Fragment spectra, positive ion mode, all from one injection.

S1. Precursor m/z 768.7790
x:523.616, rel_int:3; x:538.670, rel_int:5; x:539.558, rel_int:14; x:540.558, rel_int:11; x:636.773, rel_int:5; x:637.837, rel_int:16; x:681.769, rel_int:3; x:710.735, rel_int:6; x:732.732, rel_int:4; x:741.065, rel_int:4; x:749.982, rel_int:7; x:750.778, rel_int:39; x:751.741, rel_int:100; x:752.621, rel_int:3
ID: Ion formula probably C49H102NO4+. This ion alone may not settle the call. Eluted at 1793 s.

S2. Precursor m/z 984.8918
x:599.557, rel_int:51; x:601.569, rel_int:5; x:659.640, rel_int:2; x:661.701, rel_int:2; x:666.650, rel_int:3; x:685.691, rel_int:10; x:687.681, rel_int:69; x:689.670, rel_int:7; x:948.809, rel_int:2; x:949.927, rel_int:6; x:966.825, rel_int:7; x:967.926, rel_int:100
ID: Ion formula probably C63H118NO6+. Eluted at 1794 s.

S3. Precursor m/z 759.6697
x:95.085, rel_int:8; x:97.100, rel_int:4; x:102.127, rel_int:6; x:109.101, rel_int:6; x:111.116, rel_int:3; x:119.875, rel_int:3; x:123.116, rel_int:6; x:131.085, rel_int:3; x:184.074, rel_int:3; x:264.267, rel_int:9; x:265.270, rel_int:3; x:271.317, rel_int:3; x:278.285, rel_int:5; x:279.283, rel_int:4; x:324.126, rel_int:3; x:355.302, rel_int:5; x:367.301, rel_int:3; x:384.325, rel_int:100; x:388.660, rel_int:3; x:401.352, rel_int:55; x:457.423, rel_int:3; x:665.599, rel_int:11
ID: Low-mass fragments fit 123.116 C9H15+, 109.101 C8H13+, 102.127 C6H16N+, 95.085 C7H11+. Eluted at 1794 s.

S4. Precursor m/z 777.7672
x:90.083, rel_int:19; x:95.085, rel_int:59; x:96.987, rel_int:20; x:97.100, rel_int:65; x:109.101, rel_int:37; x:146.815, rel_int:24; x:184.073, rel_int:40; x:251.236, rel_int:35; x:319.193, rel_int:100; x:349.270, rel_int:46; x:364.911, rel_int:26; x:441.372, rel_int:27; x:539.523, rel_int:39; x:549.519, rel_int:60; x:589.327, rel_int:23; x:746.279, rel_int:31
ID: Low-mass fragments fit 109.101 C8H13+, 97.100 C7H13+, 95.085 C7H11+. Eluted at 1794 s.

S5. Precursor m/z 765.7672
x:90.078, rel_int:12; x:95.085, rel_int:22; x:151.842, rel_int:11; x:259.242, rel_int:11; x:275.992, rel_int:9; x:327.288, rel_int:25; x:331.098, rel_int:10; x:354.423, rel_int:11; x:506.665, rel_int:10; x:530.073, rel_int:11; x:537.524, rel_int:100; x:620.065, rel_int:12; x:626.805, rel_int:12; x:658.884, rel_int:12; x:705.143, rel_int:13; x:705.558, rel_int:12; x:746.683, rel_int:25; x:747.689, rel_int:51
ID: Ion formula probably C50H101O4+. Eluted at 1795 s.

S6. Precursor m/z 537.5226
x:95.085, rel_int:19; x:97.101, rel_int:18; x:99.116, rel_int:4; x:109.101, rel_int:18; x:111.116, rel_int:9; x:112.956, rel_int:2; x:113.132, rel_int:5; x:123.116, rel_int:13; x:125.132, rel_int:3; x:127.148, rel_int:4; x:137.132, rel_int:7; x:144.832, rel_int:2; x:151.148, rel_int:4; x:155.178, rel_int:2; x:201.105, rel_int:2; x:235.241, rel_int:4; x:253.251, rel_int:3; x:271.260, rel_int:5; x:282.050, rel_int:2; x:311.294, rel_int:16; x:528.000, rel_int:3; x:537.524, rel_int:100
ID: Formula candidates: C35H69O3+, score 0.80. The first would be C35H68O3 as [M+H]+. Assuming C35H69O3+: fragments: 311.294 C20H39O2+, 235.241 C17H31+, 151.148 C11H19+, 137.132 C10H17+, 127.148 C9H19+, 125.132 C9H17+, 123.116 C9H15+, 113.132 C8H17+, 111.116 C8H15+, 109.101 C8H13+, 99.116 C7H15+, 97.101 C7H13+, 95.085 C7H11+. Eluted at 1796 s.

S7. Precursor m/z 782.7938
x:136.835, rel_int:10; x:159.203, rel_int:8; x:183.851, rel_int:9; x:231.198, rel_int:9; x:262.251, rel_int:14, id:C18H32N+; x:264.270, rel_int:13; x:276.269, rel_int:30, id:C19H34N+; x:279.008, rel_int:8; x:287.867, rel_int:10; x:290.283, rel_int:100, id:C20H36N+; x:304.298, rel_int:35, id:C21H38N+; x:448.341, rel_int:19; x:496.563, rel_int:10; x:508.355, rel_int:8; x:528.516, rel_int:12; x:550.749, rel_int:10; x:553.643, rel_int:10; x:665.730, rel_int:32; x:675.673, rel_int:10; x:712.991, rel_int:11; x:726.591, rel_int:21
ID: Ion formula probably C50H104NO4+. This ion alone may not settle the call. Eluted at 1796 s.

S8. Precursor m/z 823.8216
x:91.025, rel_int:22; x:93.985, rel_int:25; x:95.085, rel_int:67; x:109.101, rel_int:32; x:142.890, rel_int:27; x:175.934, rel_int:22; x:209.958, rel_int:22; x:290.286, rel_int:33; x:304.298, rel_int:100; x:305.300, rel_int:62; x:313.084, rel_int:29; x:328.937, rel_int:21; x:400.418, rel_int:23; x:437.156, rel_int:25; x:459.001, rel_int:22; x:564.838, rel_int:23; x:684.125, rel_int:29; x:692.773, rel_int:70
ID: Ion formula probably C52H107N2O4+. A better scan would help confirm this. Eluted at 1800 s.

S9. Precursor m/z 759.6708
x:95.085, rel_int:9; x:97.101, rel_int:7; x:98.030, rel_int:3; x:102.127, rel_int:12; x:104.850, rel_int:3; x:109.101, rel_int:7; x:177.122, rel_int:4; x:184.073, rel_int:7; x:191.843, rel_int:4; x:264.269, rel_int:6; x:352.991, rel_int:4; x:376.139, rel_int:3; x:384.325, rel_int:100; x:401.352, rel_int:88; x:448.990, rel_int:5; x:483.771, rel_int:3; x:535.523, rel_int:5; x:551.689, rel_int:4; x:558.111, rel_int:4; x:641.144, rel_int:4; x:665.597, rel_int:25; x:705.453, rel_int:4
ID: Low-mass fragments fit 109.101 C8H13+, 102.127 C6H16N+, 97.101 C7H13+, 95.085 C7H11+. Eluted at 1802 s.

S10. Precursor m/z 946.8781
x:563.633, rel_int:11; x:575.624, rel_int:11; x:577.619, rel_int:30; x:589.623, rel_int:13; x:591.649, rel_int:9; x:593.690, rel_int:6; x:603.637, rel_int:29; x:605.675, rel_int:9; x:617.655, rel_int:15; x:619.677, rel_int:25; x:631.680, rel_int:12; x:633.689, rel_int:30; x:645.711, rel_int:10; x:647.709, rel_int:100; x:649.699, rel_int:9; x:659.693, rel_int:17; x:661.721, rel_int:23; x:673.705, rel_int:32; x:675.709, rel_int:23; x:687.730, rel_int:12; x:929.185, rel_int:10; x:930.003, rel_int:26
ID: Ion formula probably C60H116NO6+. Eluted at 1803 s.

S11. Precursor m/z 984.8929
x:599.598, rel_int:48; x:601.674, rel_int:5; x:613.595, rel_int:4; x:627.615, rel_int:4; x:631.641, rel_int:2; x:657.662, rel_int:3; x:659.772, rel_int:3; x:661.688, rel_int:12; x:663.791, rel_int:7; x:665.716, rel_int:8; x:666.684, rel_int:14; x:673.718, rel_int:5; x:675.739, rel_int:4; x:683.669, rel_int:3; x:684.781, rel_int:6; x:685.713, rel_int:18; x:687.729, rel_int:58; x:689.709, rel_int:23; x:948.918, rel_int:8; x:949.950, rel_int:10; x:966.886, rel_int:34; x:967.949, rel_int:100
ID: Composition C63H118NO6+; not identified further. Eluted at 1803 s.

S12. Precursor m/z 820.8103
x:95.085, rel_int:3; x:97.101, rel_int:2; x:109.101, rel_int:3; x:125.059, rel_int:5, id:C7H9O2+; x:133.086, rel_int:2; x:165.091, rel_int:100, id:C10H13O2+; x:166.094, rel_int:20; x:549.493, rel_int:4; x:724.665, rel_int:2; x:802.708, rel_int:5
ID: Composition C53H106NO4+; not identified further. A better scan would help confirm this. Eluted at 1803 s.

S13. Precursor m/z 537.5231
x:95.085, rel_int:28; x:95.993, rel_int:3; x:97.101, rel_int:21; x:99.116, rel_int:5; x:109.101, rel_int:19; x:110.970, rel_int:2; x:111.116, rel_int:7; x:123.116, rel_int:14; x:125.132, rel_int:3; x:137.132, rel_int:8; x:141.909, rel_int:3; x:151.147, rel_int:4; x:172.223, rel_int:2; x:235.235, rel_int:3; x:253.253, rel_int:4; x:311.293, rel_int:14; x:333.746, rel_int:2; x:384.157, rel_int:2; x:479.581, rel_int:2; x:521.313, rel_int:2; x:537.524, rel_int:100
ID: Formula candidates: C35H69O3+, score 0.83. The first would be C35H68O3 as [M+H]+. Assuming C35H69O3+: fragments: 311.293 C20H39O2+, 253.253 C17H33O+, 151.147 C11H19+, 137.132 C10H17+, 125.132 C9H17+, 123.116 C9H15+, 111.116 C8H15+, 109.101 C8H13+, 99.116 C7H15+, 97.101 C7H13+, 95.085 C7H11+. Eluted at 1805 s.

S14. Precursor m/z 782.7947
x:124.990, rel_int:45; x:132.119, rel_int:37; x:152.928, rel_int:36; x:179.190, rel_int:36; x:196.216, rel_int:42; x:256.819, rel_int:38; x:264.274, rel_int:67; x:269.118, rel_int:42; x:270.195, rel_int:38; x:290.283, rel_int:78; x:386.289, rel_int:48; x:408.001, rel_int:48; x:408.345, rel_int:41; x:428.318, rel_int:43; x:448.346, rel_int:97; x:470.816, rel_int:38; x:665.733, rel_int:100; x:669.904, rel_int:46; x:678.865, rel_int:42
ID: Ion formula probably C50H104NO4+. This ion alone may not settle the call. Eluted at 1805 s.

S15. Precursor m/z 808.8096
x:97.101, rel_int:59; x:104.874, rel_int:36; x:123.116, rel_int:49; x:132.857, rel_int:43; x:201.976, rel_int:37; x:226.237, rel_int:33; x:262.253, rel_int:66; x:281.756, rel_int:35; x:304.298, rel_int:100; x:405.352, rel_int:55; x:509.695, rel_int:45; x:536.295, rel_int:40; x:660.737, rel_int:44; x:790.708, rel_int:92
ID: Ion formula probably C52H106NO4+. Eluted at 1805 s.

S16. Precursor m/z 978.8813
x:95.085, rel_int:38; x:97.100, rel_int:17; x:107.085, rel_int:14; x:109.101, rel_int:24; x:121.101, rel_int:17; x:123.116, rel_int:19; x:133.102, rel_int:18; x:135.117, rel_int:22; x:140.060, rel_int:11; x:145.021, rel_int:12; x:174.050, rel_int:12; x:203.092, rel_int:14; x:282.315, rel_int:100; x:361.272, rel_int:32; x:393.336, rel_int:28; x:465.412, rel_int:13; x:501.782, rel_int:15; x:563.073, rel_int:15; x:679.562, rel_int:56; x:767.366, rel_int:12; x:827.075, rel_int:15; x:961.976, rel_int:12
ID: Low-mass fragments fit 135.117 C10H15+, 123.116 C9H15+, 121.101 C9H13+, 109.101 C8H13+, 107.085 C8H11+, 97.100 C7H13+, 95.085 C7H11+. Eluted at 1807 s.

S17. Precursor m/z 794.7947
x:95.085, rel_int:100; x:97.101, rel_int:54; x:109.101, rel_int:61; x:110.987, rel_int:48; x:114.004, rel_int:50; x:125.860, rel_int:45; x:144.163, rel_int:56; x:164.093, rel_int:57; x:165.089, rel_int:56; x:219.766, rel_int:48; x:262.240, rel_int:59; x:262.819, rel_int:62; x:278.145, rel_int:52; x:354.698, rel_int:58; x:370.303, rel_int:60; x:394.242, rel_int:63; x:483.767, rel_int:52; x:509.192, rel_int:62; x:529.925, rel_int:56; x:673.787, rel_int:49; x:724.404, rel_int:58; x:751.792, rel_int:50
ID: Ion formula probably C51H104NO4+. Eluted at 1809 s.

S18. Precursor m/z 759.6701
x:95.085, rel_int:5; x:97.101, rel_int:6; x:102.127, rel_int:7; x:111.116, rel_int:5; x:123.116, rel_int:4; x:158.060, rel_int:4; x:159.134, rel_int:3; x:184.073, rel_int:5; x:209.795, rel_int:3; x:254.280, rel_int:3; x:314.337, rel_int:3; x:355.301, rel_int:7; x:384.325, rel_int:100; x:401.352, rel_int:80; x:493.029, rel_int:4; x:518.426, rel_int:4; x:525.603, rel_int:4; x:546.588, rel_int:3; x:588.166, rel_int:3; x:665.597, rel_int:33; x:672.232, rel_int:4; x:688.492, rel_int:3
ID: Low-mass fragments fit 102.127 C6H16N+, 97.101 C7H13+, 95.085 C7H11+. Formula candidates: C44H92N2O5P+, score 0.10; C46H87N4O4+, score 0.09. Eluted at 1810 s.

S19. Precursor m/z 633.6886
x:95.085, rel_int:6, id:C7H11+; x:97.101, rel_int:100, id:C7H13+; x:99.116, rel_int:5, id:C7H15+; x:109.101, rel_int:5, id:C8H13+; x:111.116, rel_int:72, id:C8H15+; x:113.132, rel_int:3; x:123.117, rel_int:4; x:125.132, rel_int:25, id:C9H17+; x:127.148, rel_int:3; x:135.116, rel_int:2; x:139.148, rel_int:6, id:C10H19+; x:141.163, rel_int:2; x:326.378, rel_int:10; x:327.381, rel_int:3; x:409.440, rel_int:21, id:C28H57O+; x:423.455, rel_int:26, id:C29H59O+; x:437.471, rel_int:23, id:C30H61O+ loss of C14H28; x:451.486, rel_int:5, id:C31H63O+ loss of C13H26; x:633.690, rel_int:22, id:C44H89O+ (precursor)
ID: Ion C44H89O+, likely [M+H]+ of C44H88O; structure open. Eluted at 1811 s.
Structure candidates for C44H88O [M+H]+, most likely first: 2-dotetracontyloxirane, CCCCCCCCCCCCCCCCCCCCCCCCCCCCCCCCCCCCCCCCCCC1CO1 4%; tetratetracontan-22-one, CCCCCCCCCCCCCCCCCCCCCCC(=O)CCCCCCCCCCCCCCCCCCCCC 4%; other 92%

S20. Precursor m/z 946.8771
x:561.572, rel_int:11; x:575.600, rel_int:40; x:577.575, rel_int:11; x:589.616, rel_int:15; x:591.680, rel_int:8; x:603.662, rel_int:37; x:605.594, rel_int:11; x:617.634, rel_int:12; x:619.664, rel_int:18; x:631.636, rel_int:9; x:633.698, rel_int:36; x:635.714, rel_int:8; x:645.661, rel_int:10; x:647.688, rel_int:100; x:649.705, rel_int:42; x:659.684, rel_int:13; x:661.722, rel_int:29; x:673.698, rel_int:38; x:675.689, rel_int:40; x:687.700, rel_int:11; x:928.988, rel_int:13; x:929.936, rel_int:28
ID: Ion formula probably C60H116NO6+. Eluted at 1811 s.

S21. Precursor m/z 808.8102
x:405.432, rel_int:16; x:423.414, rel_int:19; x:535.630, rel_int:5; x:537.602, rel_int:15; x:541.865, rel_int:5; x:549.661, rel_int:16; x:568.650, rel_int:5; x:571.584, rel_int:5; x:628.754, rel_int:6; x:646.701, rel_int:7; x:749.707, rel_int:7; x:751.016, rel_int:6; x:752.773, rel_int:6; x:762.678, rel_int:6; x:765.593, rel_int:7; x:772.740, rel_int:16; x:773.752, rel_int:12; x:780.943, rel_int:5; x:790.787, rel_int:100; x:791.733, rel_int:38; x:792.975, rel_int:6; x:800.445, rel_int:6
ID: Ion formula probably C52H106NO4+. Eluted at 1813 s.

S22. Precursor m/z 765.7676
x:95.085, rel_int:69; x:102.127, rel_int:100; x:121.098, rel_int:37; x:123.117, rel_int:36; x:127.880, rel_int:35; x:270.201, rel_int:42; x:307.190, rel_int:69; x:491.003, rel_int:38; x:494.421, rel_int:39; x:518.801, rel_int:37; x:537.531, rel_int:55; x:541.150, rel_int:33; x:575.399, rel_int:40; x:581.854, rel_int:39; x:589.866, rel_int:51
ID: Ion formula probably C50H101O4+. A better scan would help confirm this. Eluted at 1813 s.

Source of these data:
Source given for the study: soil microbial community
Acquired on: LTQ Orbitrap Velos Pro
Time: 30 min after wet-up
Material: arid grassland soil
Method: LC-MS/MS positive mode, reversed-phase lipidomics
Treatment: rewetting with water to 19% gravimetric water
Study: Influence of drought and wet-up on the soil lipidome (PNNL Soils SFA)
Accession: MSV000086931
